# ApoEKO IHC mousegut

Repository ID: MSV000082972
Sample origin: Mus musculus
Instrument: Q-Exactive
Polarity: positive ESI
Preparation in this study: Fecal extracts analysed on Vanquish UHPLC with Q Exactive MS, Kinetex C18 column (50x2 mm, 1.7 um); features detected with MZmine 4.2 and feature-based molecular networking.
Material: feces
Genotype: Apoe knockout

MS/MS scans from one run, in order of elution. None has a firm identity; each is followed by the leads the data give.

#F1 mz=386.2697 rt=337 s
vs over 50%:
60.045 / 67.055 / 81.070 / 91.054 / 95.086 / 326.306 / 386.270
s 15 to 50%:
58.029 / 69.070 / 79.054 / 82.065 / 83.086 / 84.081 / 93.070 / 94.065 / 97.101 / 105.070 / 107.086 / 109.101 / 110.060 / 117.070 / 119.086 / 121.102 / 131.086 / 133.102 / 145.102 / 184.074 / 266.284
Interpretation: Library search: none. No formula scored well. Low-mass fragments fit 145.102 C11H13+, 133.102 C10H13+, 131.086 C10H11+, 121.102 C9H13+, 119.086 C9H11+, 117.070 C9H9+, 110.060 C6H8NO+, 109.101 C8H13+, 107.086 C8H11+, 105.070 C8H9+, 97.101 C7H13+, 95.086 C7H11+, 94.065 C6H8N+, 93.070 C7H9+, 91.054 C7H7+, 84.081 C5H10N+, 83.086 C6H11+, 82.065 C5H8N+, 81.070 C6H9+, 79.054 C6H7+, 69.070 C5H9+, 67.055 C5H7+, 60.045 C2H6NO+, 58.029 C2H4NO+. Possible markers: 91.054 (benzyl or tropylium), 84.081 (lysine or pipecolate immonium).

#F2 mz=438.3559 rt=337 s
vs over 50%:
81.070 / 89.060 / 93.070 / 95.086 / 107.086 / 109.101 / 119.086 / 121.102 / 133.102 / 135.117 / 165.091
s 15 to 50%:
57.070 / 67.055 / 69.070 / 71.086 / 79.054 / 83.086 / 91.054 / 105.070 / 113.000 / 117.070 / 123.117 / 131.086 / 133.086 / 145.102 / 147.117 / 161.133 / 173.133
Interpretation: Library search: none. No formula scored well. Low-mass fragments fit 173.133 C13H17+, 161.133 C12H17+, 147.117 C11H15+, 145.102 C11H13+, 135.117 C10H15+, 133.102 C10H13+, 133.086 C6H13O3+, 131.086 C10H11+, 123.117 C9H15+, 121.102 C9H13+, 119.086 C9H11+, 117.070 C9H9+, 109.101 C8H13+, 107.086 C8H11+, 105.070 C8H9+, 95.086 C7H11+, 93.070 C7H9+, 91.054 C7H7+, 89.060 C4H9O2+, 83.086 C6H11+, 81.070 C6H9+, 79.054 C6H7+, 71.086 C5H11+, 69.070 C5H9+, 67.055 C5H7+, 57.070 C4H9+. Possible markers: 133.086 (polyethylene glycol unit), 91.054 (benzyl or tropylium), 89.060 (polyethylene glycol unit).

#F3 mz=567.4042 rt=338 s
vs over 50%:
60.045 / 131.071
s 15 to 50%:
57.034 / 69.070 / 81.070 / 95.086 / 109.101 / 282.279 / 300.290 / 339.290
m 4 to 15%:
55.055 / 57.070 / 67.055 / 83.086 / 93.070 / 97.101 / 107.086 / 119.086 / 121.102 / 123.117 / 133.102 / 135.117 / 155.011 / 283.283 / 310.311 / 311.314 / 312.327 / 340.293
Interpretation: Ion formula C36H55O5+; adduct and structure open. A better scan would help confirm this.
Fragment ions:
- 339.290 C21H39O3+
- 135.117 C10H15+
- 133.102 C10H13+
- 131.071 C6H11O3+
- 123.117 C9H15+
- 121.102 C9H13+
- 119.086 C9H11+
- 109.101 C8H13+
- 107.086 C8H11+
- 97.101 C7H13+
- 95.086 C7H11+
- 93.070 C7H9+
- 83.086 C6H11+
- 81.070 C6H9+
- 69.070 C5H9+
- 67.055 C5H7+
- 57.070 C4H9+
- 57.034 C3H5O+
- 55.055 C4H7+

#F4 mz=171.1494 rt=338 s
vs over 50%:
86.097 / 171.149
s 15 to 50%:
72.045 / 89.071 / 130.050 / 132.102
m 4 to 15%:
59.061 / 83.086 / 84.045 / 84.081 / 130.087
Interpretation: C9H19N2O+; most likely C9H18N2O as [M+H]+. No structure assigned.
Possible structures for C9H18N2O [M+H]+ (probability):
- 3-Cyclohexyl-1,1-dimethylurea, CN(C)C(=O)NC1CCCCC1, p=0.43
- none of these, p=0.57
Fragment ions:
- 171.149 C9H19N2O+ precursor
- 89.071 C3H9N2O+ (loss of C6H10)
- 86.097 C5H12N+ (loss of C4H7NO)
- 84.081 C5H10N+ (loss of C4H9NO)
- 84.045 C4H6NO+ (loss of C5H13N)
- 83.086 C6H11+ (loss of C3H8N2O)
- 72.045 C3H6NO+ (loss of C6H13N)
- 59.061 C2H7N2+ (loss of C7H12O)

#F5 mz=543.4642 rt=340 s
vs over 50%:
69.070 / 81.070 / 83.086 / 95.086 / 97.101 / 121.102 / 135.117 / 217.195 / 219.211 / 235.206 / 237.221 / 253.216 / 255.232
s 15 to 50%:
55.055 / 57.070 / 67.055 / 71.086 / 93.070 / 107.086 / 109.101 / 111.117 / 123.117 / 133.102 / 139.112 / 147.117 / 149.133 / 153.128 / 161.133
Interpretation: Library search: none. Tentative formulas, best first: C32H63O6+, score 0.47. Low-mass fragments fit 161.133 C12H17+, 153.128 C10H17O+, 149.133 C11H17+, 147.117 C11H15+, 139.112 C9H15O+, 135.117 C10H15+, 133.102 C10H13+, 123.117 C9H15+, 121.102 C9H13+, 111.117 C8H15+, 109.101 C8H13+, 107.086 C8H11+, 97.101 C7H13+, 95.086 C7H11+, 93.070 C7H9+, 83.086 C6H11+, 81.070 C6H9+, 71.086 C5H11+, 69.070 C5H9+, 67.055 C5H7+, 57.070 C4H9+, 55.055 C4H7+.

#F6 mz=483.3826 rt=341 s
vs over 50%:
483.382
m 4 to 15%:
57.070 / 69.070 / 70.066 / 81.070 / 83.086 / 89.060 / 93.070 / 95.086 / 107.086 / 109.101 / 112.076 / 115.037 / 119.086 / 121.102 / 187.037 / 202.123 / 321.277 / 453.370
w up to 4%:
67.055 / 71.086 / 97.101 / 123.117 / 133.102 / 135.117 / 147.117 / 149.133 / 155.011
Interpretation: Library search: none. No formula scored well. Low-mass fragments fit 149.133 C11H17+, 147.117 C11H15+, 135.117 C10H15+, 133.102 C10H13+, 123.117 C9H15+, 121.102 C9H13+, 119.086 C9H11+, 112.076 C6H10NO+, 109.101 C8H13+, 107.086 C8H11+, 97.101 C7H13+, 95.086 C7H11+, 93.070 C7H9+, 89.060 C4H9O2+, 83.086 C6H11+, 81.070 C6H9+, 71.086 C5H11+, 70.066 C4H8N+, 69.070 C5H9+, 67.055 C5H7+, 57.070 C4H9+. Possible markers: 89.060 (polyethylene glycol unit), 70.066 (proline immonium).

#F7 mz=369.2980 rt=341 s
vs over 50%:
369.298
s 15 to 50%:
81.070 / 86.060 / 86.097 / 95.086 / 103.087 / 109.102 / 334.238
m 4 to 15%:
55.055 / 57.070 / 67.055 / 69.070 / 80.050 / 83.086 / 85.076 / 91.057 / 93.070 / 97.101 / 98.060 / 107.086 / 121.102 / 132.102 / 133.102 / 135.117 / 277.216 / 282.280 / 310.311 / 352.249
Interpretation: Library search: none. No formula scored well. Low-mass fragments fit 135.117 C10H15+, 133.102 C10H13+, 132.102 C6H14NO2+, 121.102 C9H13+, 109.102 C8H13+, 107.086 C8H11+, 103.087 C4H11N2O+, 98.060 C5H8NO+, 97.101 C7H13+, 95.086 C7H11+, 93.070 C7H9+, 86.097 C5H12N+, 86.060 C4H8NO+, 85.076 C4H9N2+, 83.086 C6H11+, 81.070 C6H9+, 80.050 C5H6N+, 69.070 C5H9+, 67.055 C5H7+, 57.070 C4H9+, 55.055 C4H7+. Possible markers: 86.097 (leucine or isoleucine immonium).

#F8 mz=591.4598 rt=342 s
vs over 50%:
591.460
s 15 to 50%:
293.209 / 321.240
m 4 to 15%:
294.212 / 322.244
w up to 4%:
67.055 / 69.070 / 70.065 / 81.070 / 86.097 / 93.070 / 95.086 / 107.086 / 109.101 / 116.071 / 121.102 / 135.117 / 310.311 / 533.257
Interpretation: C34H64NaO6+; most likely C34H64O6 as [M+Na]+. No structure assigned. Another ion of the same compound would help confirm this.
Fragment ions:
- 591.460 C34H64NaO6+ precursor
- 321.240 C18H34NaO3+
- 293.209 C16H30NaO3+
- 135.117 C10H15+
- 121.102 C9H13+
- 109.101 C8H13+
- 107.086 C8H11+
- 95.086 C7H11+
- 93.070 C7H9+
- 81.070 C6H9+
- 69.070 C5H9+
- 67.055 C5H7+
